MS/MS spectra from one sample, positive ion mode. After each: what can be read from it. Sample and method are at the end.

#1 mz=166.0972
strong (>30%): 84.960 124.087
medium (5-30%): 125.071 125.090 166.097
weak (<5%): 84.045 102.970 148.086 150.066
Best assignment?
Low-mass fragments fit 125.071 C6H9N2O+, 124.087 C6H10N3+. Elutes at 9.3 min.

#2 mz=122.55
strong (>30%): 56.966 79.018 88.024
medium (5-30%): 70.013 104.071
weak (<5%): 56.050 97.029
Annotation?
No annotation. Elutes at 9.6 min.

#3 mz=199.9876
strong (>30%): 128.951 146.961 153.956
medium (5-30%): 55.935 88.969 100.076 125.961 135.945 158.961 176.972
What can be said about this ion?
Reads as inorganic or metal-containing ion. Elutes at 9.4 min.

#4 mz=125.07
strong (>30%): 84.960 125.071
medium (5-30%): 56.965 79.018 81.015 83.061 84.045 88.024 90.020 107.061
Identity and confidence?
Low-mass fragments fit 107.061 C6H7N2+, 84.045 C4H6NO+, 83.061 C4H7N2+, 79.018 C5H3O+. Commonly read as 84.045 (glutamate or glutamine fragment), though other structures fit. Elutes at 9.4 min.

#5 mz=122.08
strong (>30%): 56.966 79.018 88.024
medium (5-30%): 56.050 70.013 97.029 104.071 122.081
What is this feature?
Low-mass fragments fit 104.071 C4H10NO2+. Elutes at 9.4 min.

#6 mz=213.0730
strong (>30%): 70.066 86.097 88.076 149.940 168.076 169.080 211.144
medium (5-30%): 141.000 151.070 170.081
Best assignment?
Not annotated. Elutes at 9.4 min.

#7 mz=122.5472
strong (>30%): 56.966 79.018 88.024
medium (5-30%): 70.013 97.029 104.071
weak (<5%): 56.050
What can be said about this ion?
No confident match or formula. Elutes at 9.4 min.

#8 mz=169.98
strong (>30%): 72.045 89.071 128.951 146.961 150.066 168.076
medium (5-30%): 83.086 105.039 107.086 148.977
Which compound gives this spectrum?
No confident match or formula. Elutes at 9.4 min.

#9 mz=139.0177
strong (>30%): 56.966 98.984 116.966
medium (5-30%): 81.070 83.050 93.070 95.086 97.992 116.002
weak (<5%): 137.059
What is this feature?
Unknown. Elutes at 9.6 min.

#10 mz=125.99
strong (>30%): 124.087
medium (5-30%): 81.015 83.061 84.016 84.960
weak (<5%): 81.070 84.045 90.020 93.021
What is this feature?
No confident match or formula. Elutes at 9.5 min.

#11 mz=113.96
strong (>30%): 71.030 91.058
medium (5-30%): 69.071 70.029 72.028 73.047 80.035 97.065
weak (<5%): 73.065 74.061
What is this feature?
Not annotated. Elutes at 9.4 min.

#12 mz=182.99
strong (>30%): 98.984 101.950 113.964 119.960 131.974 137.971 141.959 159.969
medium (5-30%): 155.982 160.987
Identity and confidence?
Reads as inorganic or metal-containing ion. Elutes at 9.4 min.

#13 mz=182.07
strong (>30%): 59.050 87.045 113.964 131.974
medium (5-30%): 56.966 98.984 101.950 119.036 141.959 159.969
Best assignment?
Low-mass fragments fit 87.045 C4H7O2+, 59.050 C3H7O+. Elutes at 9.5 min.

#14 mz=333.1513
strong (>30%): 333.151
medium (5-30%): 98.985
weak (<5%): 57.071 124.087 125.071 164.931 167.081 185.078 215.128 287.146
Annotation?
Low-mass fragments fit 125.071 C6H9N2O+, 57.071 C4H9+. Elutes at 9.5 min.

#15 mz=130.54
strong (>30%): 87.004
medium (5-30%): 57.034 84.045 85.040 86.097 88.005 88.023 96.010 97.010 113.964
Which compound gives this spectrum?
Unassigned. Elutes at 9.5 min.

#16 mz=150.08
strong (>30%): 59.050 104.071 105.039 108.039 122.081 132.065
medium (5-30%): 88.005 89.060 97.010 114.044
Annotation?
Not annotated. Elutes at 9.3 min.

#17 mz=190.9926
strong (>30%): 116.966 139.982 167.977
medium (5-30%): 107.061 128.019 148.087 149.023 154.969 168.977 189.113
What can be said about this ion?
Reads as inorganic or metal-containing ion. Elutes at 9.4 min.

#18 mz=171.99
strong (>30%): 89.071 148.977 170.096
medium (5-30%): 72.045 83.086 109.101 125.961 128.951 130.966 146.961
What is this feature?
Likely iron adduct ion: FeC2H9N2O2Na+. Elutes at 9.3 min.

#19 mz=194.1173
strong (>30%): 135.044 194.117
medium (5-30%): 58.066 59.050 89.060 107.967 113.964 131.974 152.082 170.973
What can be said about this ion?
Low-mass fragments fit 89.060 C4H9O2+, 59.050 C3H7O+, 58.066 C3H8N+. Commonly read as 89.060 (polyethylene glycol unit), though other structures fit. Elutes at 9.7 min.

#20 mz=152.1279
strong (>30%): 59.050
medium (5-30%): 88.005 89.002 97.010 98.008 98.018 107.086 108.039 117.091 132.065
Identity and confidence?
Unknown. Elutes at 9.3 min.

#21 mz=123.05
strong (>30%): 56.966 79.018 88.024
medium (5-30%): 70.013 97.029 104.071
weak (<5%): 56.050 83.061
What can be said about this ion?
No confident match or formula. Elutes at 9.3 min.

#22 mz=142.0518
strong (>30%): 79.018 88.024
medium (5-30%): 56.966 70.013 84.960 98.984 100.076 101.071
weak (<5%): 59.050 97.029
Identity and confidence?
Low-mass fragments fit 79.018 C5H3O+. Elutes at 9.3 min.

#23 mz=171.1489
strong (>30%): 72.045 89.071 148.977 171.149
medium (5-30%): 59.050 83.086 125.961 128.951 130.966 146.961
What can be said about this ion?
Low-mass fragments fit 89.071 C3H9N2O+, 83.086 C6H11+, 72.045 C3H6NO+, 59.050 C3H7O+. Elutes at 9.6 min.

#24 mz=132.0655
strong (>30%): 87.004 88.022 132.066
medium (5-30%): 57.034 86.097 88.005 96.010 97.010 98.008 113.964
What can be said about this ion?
No annotation. Elutes at 9.5 min.

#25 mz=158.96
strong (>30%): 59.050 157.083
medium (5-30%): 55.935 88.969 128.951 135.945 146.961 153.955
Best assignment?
Unknown. Elutes at 9.6 min.

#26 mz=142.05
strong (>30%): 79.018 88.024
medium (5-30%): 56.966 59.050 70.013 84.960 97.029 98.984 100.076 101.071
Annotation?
Low-mass fragments fit 97.029 C5H5O2+, 79.018 C5H3O+, 59.050 C3H7O+. Elutes at 9.5 min.

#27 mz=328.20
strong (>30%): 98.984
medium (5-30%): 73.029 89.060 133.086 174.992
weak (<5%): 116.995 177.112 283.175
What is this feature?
Low-mass fragments fit 89.060 C4H9O2+, 73.029 C3H5O2+. Commonly read as 89.060 (polyethylene glycol unit), though other structures fit. Elutes at 9.5 min.

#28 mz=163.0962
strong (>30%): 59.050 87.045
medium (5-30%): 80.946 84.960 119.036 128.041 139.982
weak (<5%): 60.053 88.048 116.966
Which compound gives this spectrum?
Low-mass fragments fit 87.045 C4H7O2+, 59.050 C3H7O+. Elutes at 9.4 min.

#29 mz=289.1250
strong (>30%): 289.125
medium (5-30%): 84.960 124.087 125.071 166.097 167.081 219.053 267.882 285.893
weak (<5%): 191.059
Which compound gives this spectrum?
No confident match or formula. Elutes at 9.3 min.

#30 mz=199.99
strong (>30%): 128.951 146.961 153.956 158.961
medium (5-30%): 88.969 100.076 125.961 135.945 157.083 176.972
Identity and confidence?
Reads as inorganic or metal-containing ion. Elutes at 9.6 min.

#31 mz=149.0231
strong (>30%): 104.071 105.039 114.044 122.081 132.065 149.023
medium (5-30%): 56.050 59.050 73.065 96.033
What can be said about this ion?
Not annotated. Elutes at 9.3 min.

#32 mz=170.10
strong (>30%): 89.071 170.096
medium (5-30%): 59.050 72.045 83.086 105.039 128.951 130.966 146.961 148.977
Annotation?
Low-mass fragments fit 89.071 C3H9N2O+, 83.086 C6H11+. Elutes at 9.6 min.

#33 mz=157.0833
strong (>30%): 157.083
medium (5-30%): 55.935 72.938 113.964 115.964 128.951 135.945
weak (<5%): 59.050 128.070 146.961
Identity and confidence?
Low-mass fragments fit 59.050 C3H7O+. Elutes at 9.3 min.

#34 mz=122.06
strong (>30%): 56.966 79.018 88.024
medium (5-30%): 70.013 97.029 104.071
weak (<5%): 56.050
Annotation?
Low-mass fragments fit 79.018 C5H3O+. Elutes at 9.5 min.

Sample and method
Organism or sample type: Nostoc punctiforme
Acquired on: Q Exactive
Preparation in this study: Colonies and surrounding agar extracted; analysed by UPLC-MS on a Q Exactive.
Genotype: pks2 knockout
Medium: BG110 agar (no nitrogen)
Extract: colony and surrounding agar
Strain: ATCC 29133 (PCC 73102)
Title: Nostoc punctiforme ATCC 29133
Accession: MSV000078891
